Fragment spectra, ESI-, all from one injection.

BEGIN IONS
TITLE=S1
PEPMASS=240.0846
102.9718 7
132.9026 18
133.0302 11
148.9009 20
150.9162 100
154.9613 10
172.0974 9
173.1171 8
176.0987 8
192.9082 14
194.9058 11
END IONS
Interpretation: Best ion formula, uncertain: C9H15NNaO5-. This ion alone may not settle the call. Some main peaks are unassigned, so the spectrum may be mixed. Eluted at 7.8 min. CE 15.

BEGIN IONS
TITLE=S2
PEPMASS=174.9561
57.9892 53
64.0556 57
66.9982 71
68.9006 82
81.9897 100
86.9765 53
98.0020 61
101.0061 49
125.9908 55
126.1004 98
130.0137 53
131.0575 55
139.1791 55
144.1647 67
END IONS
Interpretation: Best ion formula, uncertain: CH5O6P2-. Some main peaks are unassigned, so the spectrum may be mixed. Eluted at 7.9 min. CE 15.

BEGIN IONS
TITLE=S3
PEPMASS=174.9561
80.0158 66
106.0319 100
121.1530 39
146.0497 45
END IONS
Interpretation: Best ion formula, uncertain: CH5O6P2-. This scan alone may not settle the call. Some main peaks are unassigned, so the spectrum may be mixed. Eluted at 7.9 min. CE 15.

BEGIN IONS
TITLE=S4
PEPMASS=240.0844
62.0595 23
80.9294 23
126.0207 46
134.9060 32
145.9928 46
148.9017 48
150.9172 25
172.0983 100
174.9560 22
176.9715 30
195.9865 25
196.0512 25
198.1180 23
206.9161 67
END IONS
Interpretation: Best ion formula, uncertain: C9H15NNaO5-. This ion alone may not settle the call. Some main peaks are unassigned, so the spectrum may be mixed. Eluted at 7.9 min. CE 15.

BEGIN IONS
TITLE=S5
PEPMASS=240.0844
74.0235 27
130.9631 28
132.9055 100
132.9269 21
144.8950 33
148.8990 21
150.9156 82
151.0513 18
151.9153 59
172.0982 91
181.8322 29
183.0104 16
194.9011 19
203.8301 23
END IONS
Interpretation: Best ion formula, uncertain: C9H15NNaO5-. This ion alone may not settle the call. Some main peaks are unassigned, so the spectrum may be mixed. Eluted at 7.9 min. CE 15.

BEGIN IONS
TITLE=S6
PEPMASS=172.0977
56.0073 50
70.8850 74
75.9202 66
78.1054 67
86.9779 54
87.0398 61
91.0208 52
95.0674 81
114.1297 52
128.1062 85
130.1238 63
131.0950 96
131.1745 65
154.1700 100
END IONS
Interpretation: Best ion formula, uncertain: C8H14NO3-. Some main peaks are unassigned, so the spectrum may be mixed. Eluted at 8.0 min. CE 15.

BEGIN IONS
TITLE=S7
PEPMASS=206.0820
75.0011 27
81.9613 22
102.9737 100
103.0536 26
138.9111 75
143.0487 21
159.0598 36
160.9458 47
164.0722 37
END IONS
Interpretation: Best ion formula, uncertain: C11H12NO3-. This scan alone may not settle the call. Some main peaks are unassigned, so the spectrum may be mixed. Eluted at 8.0 min. CE 15.

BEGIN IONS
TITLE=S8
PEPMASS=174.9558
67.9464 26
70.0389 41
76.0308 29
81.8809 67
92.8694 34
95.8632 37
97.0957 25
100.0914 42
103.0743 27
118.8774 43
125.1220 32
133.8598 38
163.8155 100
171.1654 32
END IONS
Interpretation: Best ion formula, uncertain: CH5O6P2-. Some main peaks are unassigned, so the spectrum may be mixed. Eluted at 8.0 min. CE 15.

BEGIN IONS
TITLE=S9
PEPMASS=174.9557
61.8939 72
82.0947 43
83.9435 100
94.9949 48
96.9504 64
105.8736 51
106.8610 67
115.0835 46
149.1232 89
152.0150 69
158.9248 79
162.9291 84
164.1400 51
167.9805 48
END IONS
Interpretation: Best ion formula, uncertain: CH5O6P2-. Some main peaks are unassigned, so the spectrum may be mixed. Eluted at 8.1 min. CE 15.

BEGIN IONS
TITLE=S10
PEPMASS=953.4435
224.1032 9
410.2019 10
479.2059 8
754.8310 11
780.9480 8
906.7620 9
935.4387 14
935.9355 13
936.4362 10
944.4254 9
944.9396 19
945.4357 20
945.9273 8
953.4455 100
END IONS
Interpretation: Likely multiply charged ion. This ion alone may not settle the call. Confidence 0.90. Eluted at 8.1 min. CE 15.

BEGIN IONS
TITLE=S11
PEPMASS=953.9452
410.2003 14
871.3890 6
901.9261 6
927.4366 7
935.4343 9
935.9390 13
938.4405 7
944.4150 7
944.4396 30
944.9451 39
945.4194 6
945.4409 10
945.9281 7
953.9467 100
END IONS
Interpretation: Mass differences fit H2O to 935.9390. The spectrum may be mixed. Eluted at 8.1 min. CE 15.

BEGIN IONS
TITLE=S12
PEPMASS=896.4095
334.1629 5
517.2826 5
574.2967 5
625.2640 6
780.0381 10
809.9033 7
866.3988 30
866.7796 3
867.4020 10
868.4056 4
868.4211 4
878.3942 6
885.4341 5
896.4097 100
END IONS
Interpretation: Mass differences fit CO to 868.4211, CH2O to 866.3988. Eluted at 8.2 min. CE 15.

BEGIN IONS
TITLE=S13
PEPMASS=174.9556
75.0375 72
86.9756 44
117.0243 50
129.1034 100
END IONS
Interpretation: Best ion formula, uncertain: CH5O6P2-. Some main peaks are unassigned, so the spectrum may be mixed. Eluted at 8.2 min. CE 15.

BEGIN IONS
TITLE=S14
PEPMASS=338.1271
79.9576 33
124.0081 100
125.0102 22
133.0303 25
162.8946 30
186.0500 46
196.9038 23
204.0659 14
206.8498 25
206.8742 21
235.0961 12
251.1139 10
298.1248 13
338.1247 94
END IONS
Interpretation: Candidate ion formulas, none certain: C13H24NO7S- (score 0.22, explains 52%). Eluted at 8.2 min. CE 15.

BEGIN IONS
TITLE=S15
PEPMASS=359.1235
117.9352 19
131.0362 15 C5H7O4-
148.0771 40 C9H10NO-
178.9316 23
184.0779 16 C12H10NO-
198.1284 21 C14H16N-
215.1220 14
227.0780 24
227.0834 19 C13H11N2O2-
227.0900 14
243.1124 42
287.1397 100 C16H19N2O3- loss of C2O3
315.1359 58 C17H19N2O4- loss of CO2
316.1365 22
END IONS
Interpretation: Best ion formula, uncertain: C18H19N2O6-. Confidence 0.57. Eluted at 8.2 min. CE 15.
Possible structures for C18H20N2O6 [M-H]- (probability): O=C(O)C(NCCNC(C(=O)O)c1ccccc1O)c1ccccc1O 0.19; O=C(O)CN(CCN(CC(=O)O)c1ccccc1O)c1ccccc1O 0.10; none of these 0.71

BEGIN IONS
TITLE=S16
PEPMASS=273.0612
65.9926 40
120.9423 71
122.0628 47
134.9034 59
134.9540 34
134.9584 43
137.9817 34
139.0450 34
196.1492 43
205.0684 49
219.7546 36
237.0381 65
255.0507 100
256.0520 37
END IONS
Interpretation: Mass differences fit H2O to 255.0507. Eluted at 8.2 min. CE 15.

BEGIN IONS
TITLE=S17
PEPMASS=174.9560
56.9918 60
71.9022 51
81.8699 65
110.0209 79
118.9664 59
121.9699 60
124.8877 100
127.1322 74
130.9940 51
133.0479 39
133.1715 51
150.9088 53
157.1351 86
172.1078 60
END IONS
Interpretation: Best ion formula, uncertain: CH5O6P2-. Some main peaks are unassigned, so the spectrum may be mixed. Eluted at 8.3 min. CE 15.

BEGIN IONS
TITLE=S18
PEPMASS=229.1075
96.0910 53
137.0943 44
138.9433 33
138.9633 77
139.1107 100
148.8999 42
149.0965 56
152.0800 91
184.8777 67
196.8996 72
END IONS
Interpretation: Best ion formula, uncertain: C11H17O5-. This scan alone may not settle the call. Some main peaks are unassigned, so the spectrum may be mixed. Eluted at 8.3 min. CE 15.

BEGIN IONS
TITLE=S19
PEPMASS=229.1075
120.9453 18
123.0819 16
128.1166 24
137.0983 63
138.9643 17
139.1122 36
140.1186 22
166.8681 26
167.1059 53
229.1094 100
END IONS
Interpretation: Best ion formula, uncertain: C11H17O5-. Eluted at 8.3 min. CE 15.

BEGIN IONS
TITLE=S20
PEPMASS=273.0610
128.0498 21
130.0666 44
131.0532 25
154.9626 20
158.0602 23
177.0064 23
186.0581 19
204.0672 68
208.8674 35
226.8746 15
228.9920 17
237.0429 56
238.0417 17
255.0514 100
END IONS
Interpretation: Mass differences fit H2O to 255.0514. Eluted at 8.3 min. CE 15.

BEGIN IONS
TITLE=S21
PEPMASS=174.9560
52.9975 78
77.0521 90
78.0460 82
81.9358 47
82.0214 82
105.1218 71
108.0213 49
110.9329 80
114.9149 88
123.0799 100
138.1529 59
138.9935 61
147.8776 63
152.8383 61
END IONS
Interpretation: Best ion formula, uncertain: CH5O6P2-. Some main peaks are unassigned, so the spectrum may be mixed. Eluted at 8.4 min. CE 15.

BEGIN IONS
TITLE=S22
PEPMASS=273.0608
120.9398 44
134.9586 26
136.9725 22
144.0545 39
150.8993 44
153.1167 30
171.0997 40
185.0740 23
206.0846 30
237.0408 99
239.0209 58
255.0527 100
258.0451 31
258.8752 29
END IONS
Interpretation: Mass differences fit H2O to 255.0527, 2 H2O to 237.0408. Candidate ion formulas, none certain: C11H13O8- (score 0.86, explains 28%); C12H9N4O4- (score 0.13, explains 33%). Top candidate: [M-H]- of C11H14O8. Assuming C11H13O8-: fragments: 255.0527 C11H11O7-, 239.0209 C10H7O7-, 237.0408 C11H9O6-, 136.9725 C2HO7-. Eluted at 8.4 min. CE 15.

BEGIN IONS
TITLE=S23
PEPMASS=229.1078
121.0638 20
127.1128 18 C8H15O-
133.0665 6 C9H9O- loss of C2H8O4
137.0964 100 C9H13O- loss of C2H4O4
139.1144 23
140.1154 6
147.0772 12
149.0983 23 C10H13O- loss of CH4O4
152.0834 18 C9H12O2-•
154.9553 6
167.1084 44 C10H15O2- loss of CH2O3
192.9370 8
194.9264 5
229.1090 6 C11H17O5- (precursor)
END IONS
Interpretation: Best ion formula, uncertain: C11H17O5-. Confidence 0.68. Eluted at 8.4 min. CE 15.

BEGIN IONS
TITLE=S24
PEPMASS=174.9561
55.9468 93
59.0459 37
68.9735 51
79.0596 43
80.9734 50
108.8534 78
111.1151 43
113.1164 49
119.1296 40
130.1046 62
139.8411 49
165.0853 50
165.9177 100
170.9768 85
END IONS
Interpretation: Best ion formula, uncertain: CH5O6P2-. Some main peaks are unassigned, so the spectrum may be mixed. Eluted at 8.4 min. CE 15.

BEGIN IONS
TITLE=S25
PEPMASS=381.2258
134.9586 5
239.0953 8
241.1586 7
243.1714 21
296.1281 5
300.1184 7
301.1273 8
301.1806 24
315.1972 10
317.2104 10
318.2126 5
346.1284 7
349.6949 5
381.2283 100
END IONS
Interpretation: Best ion formula, uncertain: C21H33O6-. Eluted at 8.5 min. CE 15.

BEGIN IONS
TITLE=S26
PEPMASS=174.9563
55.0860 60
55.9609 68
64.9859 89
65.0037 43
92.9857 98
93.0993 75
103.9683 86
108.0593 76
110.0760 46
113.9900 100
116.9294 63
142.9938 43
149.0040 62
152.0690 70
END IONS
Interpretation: Best ion formula, uncertain: CH5O6P2-. Some main peaks are unassigned, so the spectrum may be mixed. Eluted at 8.5 min. CE 15.

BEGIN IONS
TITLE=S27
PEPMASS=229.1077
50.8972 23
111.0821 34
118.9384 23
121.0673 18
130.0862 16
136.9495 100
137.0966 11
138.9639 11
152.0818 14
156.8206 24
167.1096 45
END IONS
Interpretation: Best ion formula, uncertain: C11H17O5-. This scan alone may not settle the call. Some main peaks are unassigned, so the spectrum may be mixed. Eluted at 8.6 min. CE 15.

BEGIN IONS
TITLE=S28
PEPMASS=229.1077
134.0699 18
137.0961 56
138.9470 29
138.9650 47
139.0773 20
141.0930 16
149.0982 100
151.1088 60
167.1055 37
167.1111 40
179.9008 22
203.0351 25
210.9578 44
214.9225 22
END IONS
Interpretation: Best ion formula, uncertain: C11H17O5-. Some main peaks are unassigned, so the spectrum may be mixed. Eluted at 8.6 min. CE 15.

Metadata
Acquired on: Waters SYNAPT G2-S
